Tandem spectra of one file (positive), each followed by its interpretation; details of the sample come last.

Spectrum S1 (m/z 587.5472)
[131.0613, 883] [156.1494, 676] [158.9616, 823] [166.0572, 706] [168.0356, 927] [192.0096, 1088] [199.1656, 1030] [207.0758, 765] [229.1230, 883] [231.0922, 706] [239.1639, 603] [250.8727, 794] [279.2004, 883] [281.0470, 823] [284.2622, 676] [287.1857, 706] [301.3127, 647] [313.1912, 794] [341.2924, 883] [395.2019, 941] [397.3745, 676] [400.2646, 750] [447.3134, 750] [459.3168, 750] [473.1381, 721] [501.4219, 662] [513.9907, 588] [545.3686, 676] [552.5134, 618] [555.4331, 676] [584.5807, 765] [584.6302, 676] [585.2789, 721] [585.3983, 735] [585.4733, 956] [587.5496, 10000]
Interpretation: Tentative composition C36H72N2NaO2+. Another ion of the same compound would help confirm this. RT 648 s.

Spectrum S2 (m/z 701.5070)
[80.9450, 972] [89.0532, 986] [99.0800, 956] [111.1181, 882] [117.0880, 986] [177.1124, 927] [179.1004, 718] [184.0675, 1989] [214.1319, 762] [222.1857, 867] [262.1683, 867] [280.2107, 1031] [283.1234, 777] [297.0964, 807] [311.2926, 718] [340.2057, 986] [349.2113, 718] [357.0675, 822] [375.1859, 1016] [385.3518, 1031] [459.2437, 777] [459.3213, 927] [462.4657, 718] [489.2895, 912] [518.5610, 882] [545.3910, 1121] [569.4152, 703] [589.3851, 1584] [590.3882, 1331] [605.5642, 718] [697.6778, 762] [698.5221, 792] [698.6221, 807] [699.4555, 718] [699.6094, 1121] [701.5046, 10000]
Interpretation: Tentative composition C39H74O8P+. Another ion of the same compound would help confirm this. RT 651 s.

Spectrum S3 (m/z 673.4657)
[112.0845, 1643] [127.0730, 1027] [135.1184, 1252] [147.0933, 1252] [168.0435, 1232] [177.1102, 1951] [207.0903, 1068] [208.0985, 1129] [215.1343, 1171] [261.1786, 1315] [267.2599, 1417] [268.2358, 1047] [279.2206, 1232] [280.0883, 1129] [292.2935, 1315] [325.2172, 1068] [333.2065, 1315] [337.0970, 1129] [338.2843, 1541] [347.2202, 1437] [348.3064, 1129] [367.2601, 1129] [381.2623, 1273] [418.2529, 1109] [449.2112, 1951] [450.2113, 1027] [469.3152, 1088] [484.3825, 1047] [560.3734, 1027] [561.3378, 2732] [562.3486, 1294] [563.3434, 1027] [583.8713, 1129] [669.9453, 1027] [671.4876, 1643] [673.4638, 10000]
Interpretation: Tentative composition C40H65O8+. This scan alone may not settle the call. RT 653 s.

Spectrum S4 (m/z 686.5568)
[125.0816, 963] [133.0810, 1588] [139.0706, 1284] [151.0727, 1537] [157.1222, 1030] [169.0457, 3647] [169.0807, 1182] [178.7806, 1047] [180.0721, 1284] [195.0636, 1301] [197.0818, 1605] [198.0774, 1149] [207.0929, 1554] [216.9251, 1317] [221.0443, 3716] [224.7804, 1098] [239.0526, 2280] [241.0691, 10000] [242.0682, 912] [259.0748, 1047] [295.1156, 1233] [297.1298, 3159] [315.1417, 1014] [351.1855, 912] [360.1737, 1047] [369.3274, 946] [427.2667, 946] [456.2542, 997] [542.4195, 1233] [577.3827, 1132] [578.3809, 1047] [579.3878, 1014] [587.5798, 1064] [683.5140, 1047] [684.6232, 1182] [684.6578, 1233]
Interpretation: Tentative composition C39H76NO8+. This scan alone may not settle the call. (p = 0.80). RT 744 s.
Peaks:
  157.1222 = C9H17O2+
  195.0636 = C10H11O4+
  197.0818 = C10H13O4+
  221.0443 = C11H9O5+
  239.0526 = C11H11O6+
  241.0691 = C11H13O6+
  295.1156 = C15H19O6+
  297.1298 = C15H21O6+
  315.1417 = C15H23O7+

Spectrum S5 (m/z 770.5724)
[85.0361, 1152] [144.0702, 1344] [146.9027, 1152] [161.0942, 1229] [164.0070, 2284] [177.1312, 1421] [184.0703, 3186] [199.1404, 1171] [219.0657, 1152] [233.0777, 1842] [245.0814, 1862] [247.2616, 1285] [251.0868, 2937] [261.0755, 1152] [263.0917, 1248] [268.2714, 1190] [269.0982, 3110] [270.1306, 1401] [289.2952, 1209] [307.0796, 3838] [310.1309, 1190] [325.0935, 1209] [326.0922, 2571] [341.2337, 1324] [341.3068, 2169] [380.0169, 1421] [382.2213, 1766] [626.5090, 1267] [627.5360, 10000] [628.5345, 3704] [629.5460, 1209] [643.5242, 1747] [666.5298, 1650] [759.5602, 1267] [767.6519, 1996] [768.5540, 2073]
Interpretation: Tentative composition C43H81NO8P+. RT 673 s.

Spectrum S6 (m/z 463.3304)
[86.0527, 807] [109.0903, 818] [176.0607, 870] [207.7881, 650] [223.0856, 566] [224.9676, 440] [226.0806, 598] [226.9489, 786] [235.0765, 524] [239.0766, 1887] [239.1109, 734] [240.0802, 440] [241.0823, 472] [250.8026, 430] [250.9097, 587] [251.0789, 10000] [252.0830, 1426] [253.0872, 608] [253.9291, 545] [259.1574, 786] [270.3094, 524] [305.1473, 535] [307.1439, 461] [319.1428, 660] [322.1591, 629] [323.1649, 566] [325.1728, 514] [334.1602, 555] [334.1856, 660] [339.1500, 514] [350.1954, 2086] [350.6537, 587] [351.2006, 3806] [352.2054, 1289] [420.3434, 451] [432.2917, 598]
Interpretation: Tentative composition C30H43N2O2+. (p = 0.58). RT 678 s.
Peaks:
  223.0856 = C14H11N2O+
  235.0765 = C16H11O2+
  251.0789 = C15H11N2O2+
  307.1439 = C19H19N2O2+ (loss of C11H24)
  432.2917 = C29H38NO2+ (loss of CH5N)
Ranked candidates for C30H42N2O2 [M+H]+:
  1,4-bis(2-ethylhexylamino)anthracene-9,10-dione, CCCCC(CC)CNc1ccc(NCC(CC)CCCC)c2c1C(=O)c1ccccc1C2=O, p=14%
  1,4-bis(octylamino)anthracene-9,10-dione, CCCCCCCCNc1ccc(NCCCCCCCC)c2c1C(=O)c1ccccc1C2=O, p=6%
  1-(2-ethylhexylamino)-4-(octylamino)anthracene-9,10-dione, CCCCCCCCNc1ccc(NCC(CC)CCCC)c2c1C(=O)c1ccccc1C2=O, p=4%
  1,5-bis(octylamino)anthracene-9,10-dione, CCCCCCCCNc1cccc2c1C(=O)c1cccc(NCCCCCCCC)c1C2=O, p=3%
  none of these, p=73%

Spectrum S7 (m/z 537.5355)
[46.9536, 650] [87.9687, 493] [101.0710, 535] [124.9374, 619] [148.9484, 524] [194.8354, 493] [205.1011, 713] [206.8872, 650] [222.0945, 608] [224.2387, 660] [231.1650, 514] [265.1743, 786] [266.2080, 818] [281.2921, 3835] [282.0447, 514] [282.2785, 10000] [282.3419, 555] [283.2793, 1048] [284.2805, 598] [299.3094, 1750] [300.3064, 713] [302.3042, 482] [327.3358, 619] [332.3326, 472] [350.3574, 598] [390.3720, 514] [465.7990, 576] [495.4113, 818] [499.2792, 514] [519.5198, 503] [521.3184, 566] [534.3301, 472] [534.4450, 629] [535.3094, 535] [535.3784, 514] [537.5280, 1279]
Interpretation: Tentative composition C34H69N2O2+. (p = 0.64). RT 661 s.
Peaks:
  101.0710 = C4H9N2O+
  281.2921 = C18H37N2+
  282.2785 = C18H36NO+
  302.3042 = C18H40NO2+
  327.3358 = C20H43N2O+
  519.5198 = C34H67N2O+ (loss of H2O)
  537.5280 = C34H69N2O2+ (precursor)
Ranked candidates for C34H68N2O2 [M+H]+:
  N-[2-(hexadecanoylamino)ethyl]hexadecanamide, CCCCCCCCCCCCCCCC(=O)NCCNC(=O)CCCCCCCCCCCCCCC, p=31%
  2-hexyl-N-[2-(2-hexyldecanoylamino)ethyl]decanamide, CCCCCCCCC(CCCCCC)C(=O)NCCNC(=O)C(CCCCCC)CCCCCCCC, p=4%
  none of these, p=65%

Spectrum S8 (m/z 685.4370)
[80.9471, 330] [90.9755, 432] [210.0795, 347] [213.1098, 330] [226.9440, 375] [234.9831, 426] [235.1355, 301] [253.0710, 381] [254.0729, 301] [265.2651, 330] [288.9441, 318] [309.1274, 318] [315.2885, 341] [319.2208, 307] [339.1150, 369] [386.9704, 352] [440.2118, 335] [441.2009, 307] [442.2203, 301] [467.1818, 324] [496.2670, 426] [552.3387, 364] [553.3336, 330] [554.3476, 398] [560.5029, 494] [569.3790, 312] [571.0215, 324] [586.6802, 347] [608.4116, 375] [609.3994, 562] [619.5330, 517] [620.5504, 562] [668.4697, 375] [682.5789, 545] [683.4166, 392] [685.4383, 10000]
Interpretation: The ion is C42H63NaO4P+. Another ion of the same compound would help confirm this. RT 777 s.

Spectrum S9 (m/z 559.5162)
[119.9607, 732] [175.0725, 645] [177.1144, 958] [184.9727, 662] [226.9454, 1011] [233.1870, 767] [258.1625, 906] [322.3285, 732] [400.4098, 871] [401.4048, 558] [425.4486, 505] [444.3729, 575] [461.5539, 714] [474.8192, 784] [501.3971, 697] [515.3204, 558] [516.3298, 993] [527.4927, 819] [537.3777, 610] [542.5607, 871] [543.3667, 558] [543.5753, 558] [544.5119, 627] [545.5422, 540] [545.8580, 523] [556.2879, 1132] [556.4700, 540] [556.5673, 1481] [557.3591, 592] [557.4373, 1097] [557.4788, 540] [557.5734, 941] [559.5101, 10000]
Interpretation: Tentative composition C34H68N2NaO2+. Another ion of the same compound would help confirm this. RT 679 s.

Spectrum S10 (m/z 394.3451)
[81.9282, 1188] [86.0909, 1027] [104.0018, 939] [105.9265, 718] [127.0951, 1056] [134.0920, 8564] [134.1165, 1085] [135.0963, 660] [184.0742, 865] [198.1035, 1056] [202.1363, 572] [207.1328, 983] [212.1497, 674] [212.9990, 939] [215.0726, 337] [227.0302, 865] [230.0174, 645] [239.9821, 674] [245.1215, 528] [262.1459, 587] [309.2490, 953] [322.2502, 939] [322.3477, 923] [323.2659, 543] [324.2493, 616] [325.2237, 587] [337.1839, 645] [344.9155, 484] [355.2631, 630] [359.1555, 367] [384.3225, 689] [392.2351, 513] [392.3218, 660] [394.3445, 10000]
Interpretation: The ion is C28H44N+. This scan alone may not settle the call. Some main peaks are unassigned, so the spectrum may be mixed. RT 636 s.

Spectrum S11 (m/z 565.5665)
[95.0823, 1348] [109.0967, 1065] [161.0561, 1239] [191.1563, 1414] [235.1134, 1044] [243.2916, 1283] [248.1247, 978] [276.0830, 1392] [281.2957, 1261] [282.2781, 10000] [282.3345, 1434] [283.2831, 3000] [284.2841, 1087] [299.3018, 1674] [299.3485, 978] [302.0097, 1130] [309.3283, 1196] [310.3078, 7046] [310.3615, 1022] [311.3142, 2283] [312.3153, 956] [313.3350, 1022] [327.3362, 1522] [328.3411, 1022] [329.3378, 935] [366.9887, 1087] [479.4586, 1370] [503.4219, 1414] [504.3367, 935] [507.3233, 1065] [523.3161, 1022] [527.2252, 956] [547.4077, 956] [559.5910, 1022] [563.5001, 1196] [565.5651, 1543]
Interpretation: Tentative composition C36H73N2O2+. RT 651 s.

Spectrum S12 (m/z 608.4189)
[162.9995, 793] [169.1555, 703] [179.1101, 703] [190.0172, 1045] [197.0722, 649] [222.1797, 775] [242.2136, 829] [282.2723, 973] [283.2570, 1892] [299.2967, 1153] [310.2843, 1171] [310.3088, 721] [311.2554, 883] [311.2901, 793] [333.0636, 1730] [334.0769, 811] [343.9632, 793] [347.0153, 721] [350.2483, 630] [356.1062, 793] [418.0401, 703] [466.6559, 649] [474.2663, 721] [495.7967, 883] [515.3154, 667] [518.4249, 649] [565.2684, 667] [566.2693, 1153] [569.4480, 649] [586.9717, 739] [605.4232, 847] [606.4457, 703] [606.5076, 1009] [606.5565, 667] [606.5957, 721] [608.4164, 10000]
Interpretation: Tentative composition C38H55N3NaO2+. Another ion of the same compound would help confirm this. RT 708 s.

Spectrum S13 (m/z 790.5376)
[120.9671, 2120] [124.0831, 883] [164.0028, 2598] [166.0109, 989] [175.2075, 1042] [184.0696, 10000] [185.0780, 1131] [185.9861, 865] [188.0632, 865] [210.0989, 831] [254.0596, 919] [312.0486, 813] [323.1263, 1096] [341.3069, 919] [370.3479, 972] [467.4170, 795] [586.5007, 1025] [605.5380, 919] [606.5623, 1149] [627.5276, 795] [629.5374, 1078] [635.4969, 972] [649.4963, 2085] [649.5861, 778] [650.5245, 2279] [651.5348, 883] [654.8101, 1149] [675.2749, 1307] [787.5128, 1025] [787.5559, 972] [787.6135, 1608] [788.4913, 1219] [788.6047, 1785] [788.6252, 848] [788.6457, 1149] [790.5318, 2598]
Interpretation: Tentative composition C45H77NO8P+. RT 714 s.

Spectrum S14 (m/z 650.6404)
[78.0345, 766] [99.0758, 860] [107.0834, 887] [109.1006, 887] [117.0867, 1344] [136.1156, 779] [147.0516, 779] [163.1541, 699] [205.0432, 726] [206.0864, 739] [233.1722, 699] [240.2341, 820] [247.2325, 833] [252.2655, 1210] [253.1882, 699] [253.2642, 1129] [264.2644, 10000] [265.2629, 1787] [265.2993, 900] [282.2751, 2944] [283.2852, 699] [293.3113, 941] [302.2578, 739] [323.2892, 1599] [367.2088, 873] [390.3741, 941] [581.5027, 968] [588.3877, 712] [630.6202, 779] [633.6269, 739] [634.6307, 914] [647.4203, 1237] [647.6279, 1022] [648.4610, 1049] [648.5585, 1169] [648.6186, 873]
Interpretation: Tentative composition C42H84NO3+. Some main peaks are unassigned, so the spectrum may be mixed. RT 644 s.

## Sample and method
Source given for the study: Homo sapiens
MS platform: maXis
Preparation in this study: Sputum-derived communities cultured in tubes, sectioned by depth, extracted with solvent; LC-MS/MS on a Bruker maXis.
Material: sputum culture section
Dataset: 3D WinCF Tubes
Repository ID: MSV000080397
